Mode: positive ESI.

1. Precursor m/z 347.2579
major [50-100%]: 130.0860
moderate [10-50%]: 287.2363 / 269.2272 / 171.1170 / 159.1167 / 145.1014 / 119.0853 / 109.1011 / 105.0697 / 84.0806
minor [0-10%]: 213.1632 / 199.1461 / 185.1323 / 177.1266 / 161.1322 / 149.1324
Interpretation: Losses from the precursor: C2H4O2 to 287.2363. Small ions: 161.1322 C12H17+, 149.1324 C11H17+, 130.0860 C6H12NO2+, 119.0853 C9H11+, 109.1011 C8H13+, 105.0697 C8H9+, 84.0806 C5H10N+. Formula: undetermined. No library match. RT 10.9 min.

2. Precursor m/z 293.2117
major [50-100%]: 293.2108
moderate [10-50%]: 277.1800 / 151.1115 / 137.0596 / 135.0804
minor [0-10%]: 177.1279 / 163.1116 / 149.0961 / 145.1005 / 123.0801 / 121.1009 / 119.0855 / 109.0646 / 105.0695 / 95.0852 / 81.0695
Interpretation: C18H29O3+; most likely C18H28O3 as [M+H]+. No structure assigned. This scan alone may not settle the call. (p = 0.74). RT 11.7 min.
Peaks:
  81.0695 C6H9+
  95.0852 C7H11+
  105.0695 C8H9+
  109.0646 C7H9O+
  119.0855 C9H11+
  123.0801 C8H11O+
  135.0804 C9H11O+
  137.0596 C8H9O2+
  149.0961 C10H13O+
  151.1115 C10H15O+
  277.1800 C17H25O3+ loss of CH4
  293.2108 C18H29O3+ precursor

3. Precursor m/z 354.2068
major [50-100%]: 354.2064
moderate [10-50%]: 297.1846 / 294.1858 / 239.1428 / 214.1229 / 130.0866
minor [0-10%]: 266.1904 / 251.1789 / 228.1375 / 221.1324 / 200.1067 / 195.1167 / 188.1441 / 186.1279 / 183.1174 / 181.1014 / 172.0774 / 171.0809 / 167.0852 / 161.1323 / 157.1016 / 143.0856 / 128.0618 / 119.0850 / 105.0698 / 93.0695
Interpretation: Tentative composition C22H28NO3+. (p = 0.80). RT 11.3 min.
Peaks:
  93.0695 C7H9+
  105.0698 C8H9+
  119.0850 C9H11+
  128.0618 C10H8+•
  130.0866 C6H12NO2+
  143.0856 C11H11+
  161.1323 C12H17+
  167.0852 C13H11+
  171.0809 C12H11O+
  181.1014 C14H13+
  186.1279 C13H16N+
  195.1167 C15H15+
  200.1067 C13H14NO+
  214.1229 C14H16NO+
  221.1324 C17H17+
  228.1375 C15H18NO+
  239.1428 C17H19O+
  251.1789 C19H23+
  266.1904 C19H24N+ loss of C3H4O3
  294.1858 C20H24NO+ loss of C2H4O2
  297.1846 C20H25O2+ loss of C2H3NO
  354.2064 C22H28NO3+ precursor

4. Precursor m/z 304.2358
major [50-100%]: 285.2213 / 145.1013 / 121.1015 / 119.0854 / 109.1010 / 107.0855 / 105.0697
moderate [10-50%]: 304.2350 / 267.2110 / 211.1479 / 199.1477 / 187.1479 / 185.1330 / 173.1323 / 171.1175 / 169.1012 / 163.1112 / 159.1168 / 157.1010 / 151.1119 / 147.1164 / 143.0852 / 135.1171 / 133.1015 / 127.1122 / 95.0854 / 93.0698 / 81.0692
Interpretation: Small ions: 151.1119 C10H15O+, 135.1171 C10H15+, 127.1122 C8H15O+, 109.1010 C8H13+, 107.0855 C8H11+, 95.0854 C7H11+, 93.0698 C7H9+, 81.0692 C6H9+. Formula: undetermined. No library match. RT 11.2 min.

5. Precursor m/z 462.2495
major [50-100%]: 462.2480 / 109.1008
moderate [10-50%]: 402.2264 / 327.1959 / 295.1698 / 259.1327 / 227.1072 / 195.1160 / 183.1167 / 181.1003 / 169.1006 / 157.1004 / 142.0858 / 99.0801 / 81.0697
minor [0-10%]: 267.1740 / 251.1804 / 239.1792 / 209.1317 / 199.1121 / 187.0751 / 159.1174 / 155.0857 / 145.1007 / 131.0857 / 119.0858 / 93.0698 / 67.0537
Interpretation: Losses from the precursor: C2H4O2 to 402.2264. Small ions: 155.0857 C12H11+, 119.0858 C9H11+, 109.1008 C8H13+, 99.0801 C6H11O+, 93.0698 C7H9+, 81.0697 C6H9+, 67.0537 C5H7+. Ranked ion formulas (unconfirmed): C25H36NO7+ (96% of fragment height). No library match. RT 11.4 min.

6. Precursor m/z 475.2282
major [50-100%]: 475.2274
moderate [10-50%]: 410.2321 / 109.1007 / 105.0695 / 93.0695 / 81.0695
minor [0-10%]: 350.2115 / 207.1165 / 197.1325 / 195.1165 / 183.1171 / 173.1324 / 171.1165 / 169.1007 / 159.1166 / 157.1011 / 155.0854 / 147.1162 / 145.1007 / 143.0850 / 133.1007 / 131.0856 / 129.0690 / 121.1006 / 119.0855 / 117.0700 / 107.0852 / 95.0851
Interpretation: Small ions: 173.1324 C13H17+, 155.0854 C12H11+, 143.0850 C11H11+, 129.0690 C10H9+, 119.0855 C9H11+, 117.0700 C9H9+, 109.1007 C8H13+, 107.0852 C8H11+, 105.0695 C8H9+, 95.0851 C7H11+, 93.0695 C7H9+, 81.0695 C6H9+. Formula: undetermined. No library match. RT 10.7 min.

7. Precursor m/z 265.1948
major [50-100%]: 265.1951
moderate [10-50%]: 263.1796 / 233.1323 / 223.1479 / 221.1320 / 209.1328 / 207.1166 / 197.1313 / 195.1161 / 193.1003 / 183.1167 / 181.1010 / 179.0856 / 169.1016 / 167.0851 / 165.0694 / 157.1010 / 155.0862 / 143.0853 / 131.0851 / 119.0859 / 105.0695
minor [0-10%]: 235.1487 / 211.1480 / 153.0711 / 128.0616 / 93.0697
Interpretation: Tentative composition C20H25+. (p = 0.87). RT 11.1 min.
Peaks:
  93.0697 C7H9+
  105.0695 C8H9+
  119.0859 C9H11+
  128.0616 C10H8+•
  143.0853 C11H11+
  165.0694 C13H9+
  167.0851 C13H11+ loss of C7H14
  179.0856 C14H11+ loss of C6H14
  181.1010 C14H13+ loss of C6H12
  193.1003 C15H13+ loss of C5H12
  195.1161 C15H15+ loss of C5H10
  197.1313 C15H17+ loss of C5H8
  207.1166 C16H15+ loss of C4H10
  209.1328 C16H17+ loss of C4H8
  211.1480 C16H19+ loss of C4H6
  221.1320 C17H17+ loss of C3H8
  223.1479 C17H19+ loss of C3H6
  235.1487 C18H19+ loss of C2H6
  265.1951 C20H25+ precursor

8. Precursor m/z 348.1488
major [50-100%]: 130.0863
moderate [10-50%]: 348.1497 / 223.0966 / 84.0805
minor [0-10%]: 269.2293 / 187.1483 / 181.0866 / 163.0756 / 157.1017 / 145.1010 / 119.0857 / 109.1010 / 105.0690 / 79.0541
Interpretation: Small ions: 130.0863 C6H12NO2+, 84.0805 C5H10N+. Formula: undetermined. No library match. RT 11.1 min.

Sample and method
Organism: Dictyota menstrualis
Mass spectrometer: impact II
Preparation in this study: Organic extracts (MeOH; BuOH and EtOAc fractions of Dichothrix) analyzed by LC-MS/MS on a Bruker impact II.
Dataset: Sea Urchin Feeding studies
